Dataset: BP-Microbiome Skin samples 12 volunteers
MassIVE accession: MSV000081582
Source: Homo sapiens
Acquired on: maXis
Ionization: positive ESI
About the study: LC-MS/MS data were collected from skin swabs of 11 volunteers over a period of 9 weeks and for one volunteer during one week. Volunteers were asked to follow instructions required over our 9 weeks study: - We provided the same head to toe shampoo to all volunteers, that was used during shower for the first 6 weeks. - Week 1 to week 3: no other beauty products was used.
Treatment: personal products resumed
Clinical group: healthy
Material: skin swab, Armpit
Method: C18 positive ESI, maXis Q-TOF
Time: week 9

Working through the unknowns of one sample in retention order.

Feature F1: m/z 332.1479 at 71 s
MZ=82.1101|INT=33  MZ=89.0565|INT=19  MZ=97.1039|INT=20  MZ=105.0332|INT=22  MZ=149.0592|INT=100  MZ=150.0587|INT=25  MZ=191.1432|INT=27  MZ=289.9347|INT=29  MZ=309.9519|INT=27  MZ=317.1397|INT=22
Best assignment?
Tentative composition C18H22NO5+. A better scan would help confirm this. Much of the strong signal is not assigned to this ion.

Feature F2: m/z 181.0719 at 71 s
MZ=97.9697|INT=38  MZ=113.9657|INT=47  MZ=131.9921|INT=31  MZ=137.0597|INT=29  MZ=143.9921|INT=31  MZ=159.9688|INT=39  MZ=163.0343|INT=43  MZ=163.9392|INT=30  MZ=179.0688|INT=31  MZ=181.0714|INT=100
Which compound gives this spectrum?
Tentative composition C7H9N4O2+. This spectrum alone may not be enough to confirm it. Much of the strong signal is not assigned to this ion.

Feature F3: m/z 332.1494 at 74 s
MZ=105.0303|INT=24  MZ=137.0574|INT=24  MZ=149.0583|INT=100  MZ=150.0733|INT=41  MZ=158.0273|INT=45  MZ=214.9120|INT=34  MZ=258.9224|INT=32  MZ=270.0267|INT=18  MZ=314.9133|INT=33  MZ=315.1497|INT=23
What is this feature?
Tentative composition C18H22NO5+. Much of the strong signal is not assigned to this ion.

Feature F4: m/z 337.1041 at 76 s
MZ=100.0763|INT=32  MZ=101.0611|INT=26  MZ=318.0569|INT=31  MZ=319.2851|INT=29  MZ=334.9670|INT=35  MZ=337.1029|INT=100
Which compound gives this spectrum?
Tentative composition C18H18NaO5+. This ion alone may not settle the call. Much of the strong signal is not assigned to this ion.

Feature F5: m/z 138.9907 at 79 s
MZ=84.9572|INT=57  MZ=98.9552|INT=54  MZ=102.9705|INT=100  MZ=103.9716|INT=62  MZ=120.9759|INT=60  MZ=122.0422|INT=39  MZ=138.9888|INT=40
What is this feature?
Reads as calcium adduct ion (CaCH7O5+).

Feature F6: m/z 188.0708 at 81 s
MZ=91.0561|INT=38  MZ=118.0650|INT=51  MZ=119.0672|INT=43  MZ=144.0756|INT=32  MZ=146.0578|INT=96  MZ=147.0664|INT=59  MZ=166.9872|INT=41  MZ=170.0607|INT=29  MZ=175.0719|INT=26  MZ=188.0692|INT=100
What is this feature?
Composition C11H10NO2+; not identified further. Much of the strong signal is not assigned to this ion.

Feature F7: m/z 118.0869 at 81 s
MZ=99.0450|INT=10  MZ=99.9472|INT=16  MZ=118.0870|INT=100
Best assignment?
Tentative composition C5H12NO2+.

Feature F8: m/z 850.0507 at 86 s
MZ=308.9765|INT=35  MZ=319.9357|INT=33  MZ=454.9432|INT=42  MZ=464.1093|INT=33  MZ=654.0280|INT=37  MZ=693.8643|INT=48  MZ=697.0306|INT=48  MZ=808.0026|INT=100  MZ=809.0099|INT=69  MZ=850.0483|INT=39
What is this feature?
Precursor loses C3H6 to 808.0026.

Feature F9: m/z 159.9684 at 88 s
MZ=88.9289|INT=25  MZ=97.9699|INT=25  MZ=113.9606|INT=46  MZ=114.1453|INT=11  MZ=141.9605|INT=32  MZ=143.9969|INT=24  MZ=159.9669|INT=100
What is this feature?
Reads as inorganic or metal-containing ion. A better scan would help confirm this.

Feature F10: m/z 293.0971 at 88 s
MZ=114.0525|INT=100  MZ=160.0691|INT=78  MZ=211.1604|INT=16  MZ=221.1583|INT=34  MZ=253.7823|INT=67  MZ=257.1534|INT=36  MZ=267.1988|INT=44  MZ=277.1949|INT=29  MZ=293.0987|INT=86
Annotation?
Composition C10H17N2O8+; not identified further. A better scan would help confirm this.

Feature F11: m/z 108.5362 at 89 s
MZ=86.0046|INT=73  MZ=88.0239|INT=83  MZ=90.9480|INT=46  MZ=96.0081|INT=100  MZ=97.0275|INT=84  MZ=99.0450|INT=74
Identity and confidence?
Reads as inorganic or metal-containing ion. A better scan would help confirm this.

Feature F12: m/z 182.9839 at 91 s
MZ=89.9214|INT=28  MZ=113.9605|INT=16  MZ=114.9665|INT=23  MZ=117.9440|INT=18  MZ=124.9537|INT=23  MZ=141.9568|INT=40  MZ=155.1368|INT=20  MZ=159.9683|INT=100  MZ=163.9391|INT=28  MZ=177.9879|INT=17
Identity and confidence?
Reads as inorganic or metal-containing ion. A better scan would help confirm this.

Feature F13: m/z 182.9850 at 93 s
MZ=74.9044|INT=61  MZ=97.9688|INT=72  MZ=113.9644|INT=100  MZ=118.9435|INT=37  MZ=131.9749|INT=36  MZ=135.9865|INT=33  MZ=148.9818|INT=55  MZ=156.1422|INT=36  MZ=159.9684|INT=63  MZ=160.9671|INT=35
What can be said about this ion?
Reads as inorganic or metal-containing ion. A better scan would help confirm this.

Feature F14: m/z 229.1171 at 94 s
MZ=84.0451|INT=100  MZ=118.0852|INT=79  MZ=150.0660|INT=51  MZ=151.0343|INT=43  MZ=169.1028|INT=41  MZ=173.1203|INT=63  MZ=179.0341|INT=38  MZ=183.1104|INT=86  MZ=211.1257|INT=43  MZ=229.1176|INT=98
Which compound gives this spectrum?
Composition C10H17N2O4+; not identified further. A better scan would help confirm this.

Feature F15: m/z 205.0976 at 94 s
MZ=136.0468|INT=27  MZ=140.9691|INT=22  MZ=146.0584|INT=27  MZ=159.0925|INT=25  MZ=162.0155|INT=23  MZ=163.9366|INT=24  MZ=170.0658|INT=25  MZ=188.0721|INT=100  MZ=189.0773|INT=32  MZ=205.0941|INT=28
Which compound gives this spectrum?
C11H13N2O2+; most likely C11H12N2O2 as [M+H]+. No structure assigned.

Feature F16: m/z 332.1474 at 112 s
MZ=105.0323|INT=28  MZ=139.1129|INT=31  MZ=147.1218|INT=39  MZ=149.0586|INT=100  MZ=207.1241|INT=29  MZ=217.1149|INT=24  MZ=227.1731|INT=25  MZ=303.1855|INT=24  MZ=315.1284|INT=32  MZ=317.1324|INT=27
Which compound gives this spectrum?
Tentative composition C18H22NO5+. A better scan would help confirm this.

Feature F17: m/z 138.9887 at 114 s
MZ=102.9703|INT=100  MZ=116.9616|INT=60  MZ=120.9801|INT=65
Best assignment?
Reads as inorganic or metal-containing ion.

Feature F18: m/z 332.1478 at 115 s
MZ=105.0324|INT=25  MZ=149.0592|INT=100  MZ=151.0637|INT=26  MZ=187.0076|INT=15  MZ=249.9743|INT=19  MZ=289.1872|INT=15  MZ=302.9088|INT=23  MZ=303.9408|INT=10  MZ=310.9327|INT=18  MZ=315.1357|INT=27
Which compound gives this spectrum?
Tentative composition C18H22NO5+. A better scan would help confirm this.

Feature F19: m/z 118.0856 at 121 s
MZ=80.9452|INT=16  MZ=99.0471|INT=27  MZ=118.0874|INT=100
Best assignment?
Tentative composition C5H12NO2+.

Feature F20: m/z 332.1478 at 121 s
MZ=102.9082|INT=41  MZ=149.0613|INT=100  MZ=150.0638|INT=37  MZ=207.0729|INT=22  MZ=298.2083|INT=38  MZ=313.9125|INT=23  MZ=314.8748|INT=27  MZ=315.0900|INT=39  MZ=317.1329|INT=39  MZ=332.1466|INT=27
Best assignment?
Tentative composition C18H22NO5+. A better scan would help confirm this. Much of the strong signal is not assigned to this ion.

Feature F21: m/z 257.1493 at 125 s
MZ=105.0365|INT=21  MZ=111.0807|INT=100[C7H11O+]  MZ=114.0922|INT=15[C6H12NO+]  MZ=128.1086|INT=28  MZ=129.0649|INT=56[C5H9N2O2+]  MZ=130.0499|INT=63[C5H8NO3+]  MZ=147.0762|INT=39[C5H11N2O3+]  MZ=239.1378|INT=38[C12H19N2O3+ (H2O lost)]  MZ=240.1476|INT=17  MZ=257.1508|INT=71[C12H21N2O4+ precursor]
What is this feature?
C12H21N2O4+; most likely C12H20N2O4 as [M+H]+. No structure assigned.
Candidates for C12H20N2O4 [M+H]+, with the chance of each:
- N(2)-[(2E)-3-methylhex-2-enoyl]-glutamine, CCCC(C)=CC(=O)NC(CCC(N)=O)C(=O)O (0.30)
- 5-amino-2-(hept-2-enoylamino)-5-oxopentanoic acid, CCCCC=CC(=O)NC(CCC(N)=O)C(=O)O (in silico) (0.03)
- not listed (0.67)

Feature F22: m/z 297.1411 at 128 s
MZ=123.0544|INT=16[C6H7N2O+]  MZ=151.0498|INT=28[C7H7N2O2+]  MZ=152.0268|INT=12  MZ=169.0718|INT=20  MZ=211.0766|INT=24  MZ=232.9260|INT=13  MZ=235.1064|INT=18  MZ=279.1319|INT=18[C12H20N2NaO4+ (H2O lost)]  MZ=280.1417|INT=24  MZ=297.1432|INT=100[C12H22N2NaO5+ precursor]
What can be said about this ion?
Tentative composition C12H22N2NaO5+. A better scan would help confirm this.

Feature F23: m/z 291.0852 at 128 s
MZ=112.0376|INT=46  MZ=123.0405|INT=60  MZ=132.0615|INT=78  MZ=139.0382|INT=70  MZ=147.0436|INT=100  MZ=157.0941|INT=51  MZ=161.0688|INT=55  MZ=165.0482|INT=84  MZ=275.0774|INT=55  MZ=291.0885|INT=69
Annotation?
Tentative composition C15H15O6+. Much of the strong signal is not assigned to this ion.

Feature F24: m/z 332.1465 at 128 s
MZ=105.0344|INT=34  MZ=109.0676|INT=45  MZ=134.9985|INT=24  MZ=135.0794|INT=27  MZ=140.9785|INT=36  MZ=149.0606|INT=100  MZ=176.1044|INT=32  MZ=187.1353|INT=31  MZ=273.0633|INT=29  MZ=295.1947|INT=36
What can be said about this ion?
Tentative composition C18H22NO5+. A better scan would help confirm this.

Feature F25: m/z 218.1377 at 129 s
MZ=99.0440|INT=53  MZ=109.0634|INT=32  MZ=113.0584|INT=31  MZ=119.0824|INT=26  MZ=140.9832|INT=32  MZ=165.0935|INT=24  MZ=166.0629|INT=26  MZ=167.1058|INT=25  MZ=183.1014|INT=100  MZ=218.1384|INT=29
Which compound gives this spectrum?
Tentative composition C10H20NO4+.

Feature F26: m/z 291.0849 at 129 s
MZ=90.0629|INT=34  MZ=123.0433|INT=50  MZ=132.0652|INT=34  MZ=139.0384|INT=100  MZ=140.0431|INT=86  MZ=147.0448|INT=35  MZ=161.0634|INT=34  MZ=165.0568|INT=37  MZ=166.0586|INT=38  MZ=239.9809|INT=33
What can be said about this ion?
C15H15O6+; most likely C15H14O6 as [M+H]+. No structure assigned. Much of the strong signal is not assigned to this ion.

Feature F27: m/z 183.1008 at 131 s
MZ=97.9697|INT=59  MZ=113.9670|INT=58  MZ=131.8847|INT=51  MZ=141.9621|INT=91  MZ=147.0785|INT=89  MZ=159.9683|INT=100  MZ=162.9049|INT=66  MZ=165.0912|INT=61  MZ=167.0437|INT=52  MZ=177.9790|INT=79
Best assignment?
Composition C10H15O3+; not identified further. A better scan would help confirm this. Much of the strong signal is not assigned to this ion.

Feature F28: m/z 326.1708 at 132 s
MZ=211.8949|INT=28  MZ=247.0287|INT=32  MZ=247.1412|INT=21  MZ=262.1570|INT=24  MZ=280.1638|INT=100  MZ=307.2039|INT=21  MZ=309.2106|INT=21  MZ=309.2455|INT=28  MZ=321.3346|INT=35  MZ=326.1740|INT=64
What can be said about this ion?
Tentative composition C15H24N3O5+. A better scan would help confirm this. Much of the strong signal is not assigned to this ion.

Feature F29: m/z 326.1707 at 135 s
MZ=141.1792|INT=22  MZ=153.0616|INT=22  MZ=203.1411|INT=20  MZ=252.1224|INT=21[C13H18NO4+ (C2H6N2O lost)]  MZ=265.1328|INT=19  MZ=280.1637|INT=65[C14H22N3O3+ (CH2O2 lost)]  MZ=282.9068|INT=19  MZ=308.9972|INT=21  MZ=317.0193|INT=25  MZ=326.1719|INT=100[C15H24N3O5+ precursor]
Annotation?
C15H24N3O5+; most likely C15H23N3O5 as [M+H]+. No structure assigned. Likely class: Carboxylic acids and derivatives. A better scan would help confirm this.
Candidates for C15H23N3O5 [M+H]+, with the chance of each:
- O=C(O)CCCCCCCC(=O)NC(Cc1cnc[nH]1)C(=O)O (in silico) (0.14)
- not listed (0.86)

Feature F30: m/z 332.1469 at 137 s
MZ=105.0324|INT=21[C7H5O+]  MZ=111.0810|INT=19[C7H11O+]  MZ=116.0712|INT=21[C5H10NO2+]  MZ=137.0597|INT=23[C8H9O2+]  MZ=149.0608|INT=100[C9H9O2+]  MZ=167.0772|INT=23  MZ=173.0681|INT=28  MZ=243.1572|INT=33  MZ=273.2212|INT=19  MZ=287.1793|INT=20
Identity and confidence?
Tentative composition C18H22NO5+. A better scan would help confirm this.

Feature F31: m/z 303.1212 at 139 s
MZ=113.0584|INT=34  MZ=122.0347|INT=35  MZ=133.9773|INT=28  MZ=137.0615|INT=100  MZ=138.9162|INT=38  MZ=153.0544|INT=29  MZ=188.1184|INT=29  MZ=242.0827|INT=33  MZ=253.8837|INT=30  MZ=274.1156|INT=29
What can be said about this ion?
Tentative composition C17H19O5+. A better scan would help confirm this. Much of the strong signal is not assigned to this ion.

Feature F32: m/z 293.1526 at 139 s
MZ=97.1020|INT=40[C7H13+]  MZ=132.0675|INT=46  MZ=133.0677|INT=34[C6H13OS+]  MZ=145.0580|INT=36  MZ=155.0132|INT=44  MZ=155.1072|INT=32[C9H15O2+]  MZ=179.0511|INT=100[C10H11OS+]  MZ=181.0481|INT=30  MZ=202.1101|INT=40  MZ=237.1011|INT=28
Best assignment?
Tentative composition C12H25N2O4S+.
Candidates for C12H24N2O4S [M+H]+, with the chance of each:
- S-(1-hydroxy-3-methylhexan-3-yl)-cysteinylglycine, CCCC(C)(CCO)SCC(N)C(=O)NCC(=O)O (0.46)
- not listed (0.54)

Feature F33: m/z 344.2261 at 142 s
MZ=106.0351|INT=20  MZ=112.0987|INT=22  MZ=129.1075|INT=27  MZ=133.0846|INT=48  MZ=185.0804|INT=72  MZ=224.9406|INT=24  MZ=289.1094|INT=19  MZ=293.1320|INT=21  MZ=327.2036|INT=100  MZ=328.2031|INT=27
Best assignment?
Composition C14H34NO8+; not identified further. A better scan would help confirm this.

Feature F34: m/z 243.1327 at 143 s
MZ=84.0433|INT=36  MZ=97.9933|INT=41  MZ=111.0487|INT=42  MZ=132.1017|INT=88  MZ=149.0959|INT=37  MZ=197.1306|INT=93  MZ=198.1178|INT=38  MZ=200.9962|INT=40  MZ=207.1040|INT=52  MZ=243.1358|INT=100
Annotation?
Composition C11H19N2O4+; not identified further. A better scan would help confirm this.
